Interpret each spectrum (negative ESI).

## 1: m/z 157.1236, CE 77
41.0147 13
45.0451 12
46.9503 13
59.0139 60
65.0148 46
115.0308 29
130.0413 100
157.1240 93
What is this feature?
Likely formula C9H18O2 ([M-H]-, ion C9H17O2-). The spectrum may be mixed. It comes off at 13 s.

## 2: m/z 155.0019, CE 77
66.0100 69
76.9702 100 CHO2S- (C2H6O3 lost)
Which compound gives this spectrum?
Best ion formula, uncertain: C3H7O5S-. A better scan would help confirm this. It comes off at 14 s.

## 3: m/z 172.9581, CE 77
63.0661 4
76.9701 28 CHO2S- (CH4O3S lost)
81.0459 5
91.0303 9
128.1631 5
132.0574 10
136.9371 6 C2HO3S2- (2 H2O lost)
154.9477 100 C2H3O4S2- (H2O lost)
What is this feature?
Ion formula C2H5O5S2-; adduct and structure open. A better scan would help confirm this. It comes off at 14 s.

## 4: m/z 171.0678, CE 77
60.9787 16
64.0070 15 C3N2-•
65.0149 33 C3HN2-
89.0147 27
144.0559 31 C8H6N3- (HCN lost)
146.1406 14
171.0680 100 precursor
Best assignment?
Likely formula C9H8N4 ([M-H]-, ion C9H7N4-). It comes off at 14 s.
Candidates for C9H8N4 [M-H]-, with the chance of each: 0.15 2-ethylpropane-1,1,3,3-tetracarbonitrile, CCC(C(C#N)C#N)C(C#N)C#N | 0.15 2,2-dimethylpropane-1,1,3,3-tetracarbonitrile, CC(C)(C(C#N)C#N)C(C#N)C#N | 0.09 2-amino-4,6-dimethylpyridine-3,5-dicarbonitrile, Cc1nc(N)c(C#N)c(C)c1C#N | 0.03 4-amino-2-methylpenta-1,3-diene-1,1,3-tricarbonitrile, CC(N)=C(C#N)C(C)=C(C#N)C#N | 0.58 not listed

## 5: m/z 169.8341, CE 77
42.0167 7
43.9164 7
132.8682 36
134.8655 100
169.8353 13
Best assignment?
Reads as inorganic or metal-containing ion. A better scan would help confirm this. It comes off at 14 s.

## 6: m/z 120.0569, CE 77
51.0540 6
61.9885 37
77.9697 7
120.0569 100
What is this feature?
Ion formula C6H6N3-; adduct and structure open. A better scan would help confirm this. The spectrum may be mixed. It comes off at 15 s.

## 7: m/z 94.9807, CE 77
68.0142 8
76.9702 100 CHO2S- (H2O lost)
94.9807 39 precursor
Best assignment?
Likely formula CH4O3S ([M-H]-, ion CH3O3S-). A better scan would help confirm this. It comes off at 15 s.
Candidates for CH4O3S [M-H]-, with the chance of each: 0.29 Methanesulfonic acid, CS(=O)(=O)O | 0.04 C=S(=O)(O)O | 0.67 not listed

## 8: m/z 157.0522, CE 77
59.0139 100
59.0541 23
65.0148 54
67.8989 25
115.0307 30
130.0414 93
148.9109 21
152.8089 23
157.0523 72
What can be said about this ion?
Ion formula C8H5N4-; adduct and structure open. A better scan would help confirm this. The spectrum may be mixed. It comes off at 15 s.

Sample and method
Organism: Escherichia coli
Instrument: Thermo Orbitrap Exploris 240
Sample: dose: 4x MIC; material: bacterial cell pellet; strain: clinical isolate; time: 2 h; timepoint: 2h; sample source: E coli bacteria medium supernatant
Study: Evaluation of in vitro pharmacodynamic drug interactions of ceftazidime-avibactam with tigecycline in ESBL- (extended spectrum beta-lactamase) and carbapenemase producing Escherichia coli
